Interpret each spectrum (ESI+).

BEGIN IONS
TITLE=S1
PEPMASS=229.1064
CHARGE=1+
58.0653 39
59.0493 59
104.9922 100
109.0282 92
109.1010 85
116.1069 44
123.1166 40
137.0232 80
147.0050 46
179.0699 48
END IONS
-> Likely formula C11H16O5 ([M+H]+, ion C11H17O5+). RT 147 s.
Peak formulas, by exact mass: 59.0493: C3H7O+ (C8H10O4 lost); 109.0282: C6H5O2+ (C5H12O3 lost); 109.1010: C8H13+ (C3H4O5 lost); 123.1166: C9H15+ (C2H2O5 lost); 179.0699: C10H11O3+ (CH6O2 lost)

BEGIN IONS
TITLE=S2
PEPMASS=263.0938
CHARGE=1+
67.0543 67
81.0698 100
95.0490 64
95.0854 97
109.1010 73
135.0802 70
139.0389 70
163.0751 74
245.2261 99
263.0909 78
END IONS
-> Ion formula probably C14H15O5+. RT 43 s.
Peak formulas, by exact mass: 67.0543: C5H7+ (C9H8O5 lost); 81.0698: C6H9+ (C8H6O5 lost); 95.0490: C6H7O+ (C8H8O4 lost); 95.0854: C7H11+ (C7H4O5 lost); 135.0802: C9H11O+ (C5H4O4 lost); 139.0389: C7H7O3+ (C7H8O2 lost); 163.0751: C10H11O2+ (C4H4O3 lost); 263.0909: C14H15O5+ (precursor)

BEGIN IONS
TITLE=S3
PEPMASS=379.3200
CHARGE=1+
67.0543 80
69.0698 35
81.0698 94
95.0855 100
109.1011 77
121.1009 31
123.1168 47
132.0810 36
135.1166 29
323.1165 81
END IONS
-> A weak lead: FA 24:3;O, C24H42O3, [M+H]+. RT 13 s.
Peak formulas, by exact mass: 67.0543: C5H7+; 69.0698: C5H9+; 81.0698: C6H9+; 95.0855: C7H11+; 109.1011: C8H13+; 121.1009: C9H13+; 123.1168: C9H15+; 135.1166: C10H15+

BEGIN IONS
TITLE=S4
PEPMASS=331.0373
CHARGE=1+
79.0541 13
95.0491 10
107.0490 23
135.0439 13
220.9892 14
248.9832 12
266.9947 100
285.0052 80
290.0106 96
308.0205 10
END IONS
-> Fragments with one fitting formula: 107.0490 C7H7O+, 95.0491 C6H7O+, 79.0541 C6H7+. No formula scored well. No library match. RT 133 s.

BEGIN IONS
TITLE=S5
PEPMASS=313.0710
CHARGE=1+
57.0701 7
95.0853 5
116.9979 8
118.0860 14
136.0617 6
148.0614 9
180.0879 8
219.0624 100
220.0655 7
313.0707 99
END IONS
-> Ion formula probably C12H18NaO6S+. RT 44 s.
Peak formulas, by exact mass: 57.0701: C4H9+; 95.0853: C7H11+; 116.9979: C2H6NaO2S+ (C10H12O4 lost); 219.0624: C10H12NaO4+ (C2H6O2S lost); 313.0707: C12H18NaO6S+ (precursor)

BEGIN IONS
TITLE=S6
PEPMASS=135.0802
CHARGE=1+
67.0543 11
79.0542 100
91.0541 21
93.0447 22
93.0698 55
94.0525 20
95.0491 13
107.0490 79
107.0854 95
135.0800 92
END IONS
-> Ion formula C9H11O+; adduct and structure open. A better scan would help confirm this. RT 12 s.
Peak formulas, by exact mass: 67.0543: C5H7+ (C4H4O lost); 79.0542: C6H7+ (C3H4O lost); 91.0541: C7H7+ (C2H4O lost); 93.0698: C7H9+ (C2H2O lost); 95.0491: C6H7O+ (C3H4 lost); 107.0490: C7H7O+ (C2H4 lost); 107.0854: C8H11+ (CO lost); 135.0800: C9H11O+ (precursor)

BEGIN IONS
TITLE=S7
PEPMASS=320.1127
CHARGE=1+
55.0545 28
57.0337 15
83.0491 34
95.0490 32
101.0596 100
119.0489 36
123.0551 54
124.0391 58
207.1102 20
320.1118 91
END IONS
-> Ion formula C16H18NO6+; adduct and structure open. A better scan would help confirm this. RT 33 s.
Peak formulas, by exact mass: 55.0545: C4H7+; 57.0337: C3H5O+; 83.0491: C5H7O+; 95.0490: C6H7O+; 101.0596: C5H9O2+; 119.0489: C8H7O+; 124.0391: C6H6NO2+ (C10H12O4 lost); 320.1118: C16H18NO6+ (precursor)

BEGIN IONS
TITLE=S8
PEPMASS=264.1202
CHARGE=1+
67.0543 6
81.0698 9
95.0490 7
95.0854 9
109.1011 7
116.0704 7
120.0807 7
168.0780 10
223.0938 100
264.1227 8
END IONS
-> Likely formula C12H19NO4 ([M+Na]+, ion C12H19NNaO4+). A better scan would help confirm this. RT 142 s.
Peak formulas, by exact mass: 67.0543: C5H7+ (C7H12NNaO4 lost); 81.0698: C6H9+ (C6H10NNaO4 lost); 95.0490: C6H7O+ (C6H12NNaO3 lost); 95.0854: C7H11+ (C5H8NNaO4 lost); 109.1011: C8H13+ (C4H6NNaO4 lost); 116.0704: C5H10NO2+ (C7H9NaO2 lost); 120.0807: C8H10N+ (C4H9NaO4 lost); 223.0938: C10H16NaO4+ (C2H3N lost); 264.1227: C12H19NNaO4+ (precursor)

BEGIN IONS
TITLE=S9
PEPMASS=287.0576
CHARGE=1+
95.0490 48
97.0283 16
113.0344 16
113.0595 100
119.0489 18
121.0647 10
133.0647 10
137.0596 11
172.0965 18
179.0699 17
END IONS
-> Candidate ion formulas, none certain: C15H12ClN2O2+ (77% of fragment height); C12H15O6S+ (81% of fragment height). Top candidate: [M+H]+ of C15H11ClN2O2. Under C15H12ClN2O2+: fragments: 137.0596 C8H9O2+, 133.0647 C9H9O+, 121.0647 C8H9O+, 119.0489 C8H7O+, 113.0344 C4H5N2O2+, 97.0283 C5H5O2+, 95.0490 C6H7O+. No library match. RT 40 s.

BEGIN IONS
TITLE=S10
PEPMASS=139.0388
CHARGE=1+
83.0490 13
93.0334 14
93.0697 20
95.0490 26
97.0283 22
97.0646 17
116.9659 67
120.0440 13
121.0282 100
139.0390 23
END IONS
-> Likely formula C7H6O3 ([M+H]+, ion C7H7O3+). RT 85 s.
Possible structures for C7H6O3 [M+H]+ (probability): 3-(furan-2-yl)prop-2-enoic acid, O=C(O)C=Cc1ccco1 0.07; 5-(2-oxopropylidene)furan-2-one, CC(=O)C=C1C=CC(=O)O1 0.05; other 0.88
Peak formulas, by exact mass: 83.0490: C5H7O+ (C2O2 lost); 93.0334: C6H5O+ (CH2O2 lost); 95.0490: C6H7O+ (CO2 lost); 97.0283: C5H5O2+ (C2H2O lost); 121.0282: C7H5O2+ (H2O lost); 139.0390: C7H7O3+ (precursor)

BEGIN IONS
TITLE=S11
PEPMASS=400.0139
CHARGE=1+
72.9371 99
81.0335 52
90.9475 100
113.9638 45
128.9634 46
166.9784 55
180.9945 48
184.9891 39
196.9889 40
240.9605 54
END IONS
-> Probably not a sample metabolite as such: iron adduct ion, FeC14H18NO7S+. RT 51 s.

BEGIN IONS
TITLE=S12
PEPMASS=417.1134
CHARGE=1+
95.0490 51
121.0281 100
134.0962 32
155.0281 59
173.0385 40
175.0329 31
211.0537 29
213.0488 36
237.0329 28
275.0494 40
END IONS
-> Probably not a sample metabolite as such: calcium adduct ion, CaC16H27NO7S+. RT 122 s.

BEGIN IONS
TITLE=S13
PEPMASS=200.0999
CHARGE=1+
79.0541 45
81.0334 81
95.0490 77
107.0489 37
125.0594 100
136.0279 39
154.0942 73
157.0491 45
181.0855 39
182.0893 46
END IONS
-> Likely formula C10H14O4 ([M+H]+, ion C10H15O4+). What was isolated is the M+1 isotope of that ion. RT 129 s.

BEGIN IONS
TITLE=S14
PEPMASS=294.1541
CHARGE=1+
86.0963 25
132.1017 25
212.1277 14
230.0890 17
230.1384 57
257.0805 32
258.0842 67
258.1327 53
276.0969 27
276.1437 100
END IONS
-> Likely formula C12H23NO7 ([M+H]+, ion C12H24NO7+). RT 23 s.
Peak formulas, by exact mass: 86.0963: C5H12N+; 132.1017: C6H14NO2+ (C6H10O5 lost); 212.1277: C11H18NO3+ (CH6O4 lost); 230.1384: C11H20NO4+ (CH2O2 + H2O lost); 258.1327: C12H20NO5+ (2 H2O lost); 276.1437: C12H22NO6+ (H2O lost)

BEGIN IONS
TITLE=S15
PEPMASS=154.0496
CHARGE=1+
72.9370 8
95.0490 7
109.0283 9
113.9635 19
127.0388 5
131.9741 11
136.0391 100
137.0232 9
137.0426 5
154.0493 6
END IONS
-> Likely formula C7H7NO3 ([M+H]+, ion C7H8NO3+). RT 67 s.
Peak formulas, by exact mass: 95.0490: C6H7O+ (CHNO2 lost); 109.0283: C6H5O2+ (CH3NO lost); 127.0388: C6H7O3+ (HCN lost); 136.0391: C7H6NO2+ (H2O lost); 137.0232: C7H5O3+ (NH3 lost); 154.0493: C7H8NO3+ (precursor)

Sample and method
Source: Alternaria
Instrument: Q Exactive
This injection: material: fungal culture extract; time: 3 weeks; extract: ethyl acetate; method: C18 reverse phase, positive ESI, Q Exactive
Data set: Chemical and Genetic Fungal Diversity
Tags: LCMS, ALTERNARIA
Repository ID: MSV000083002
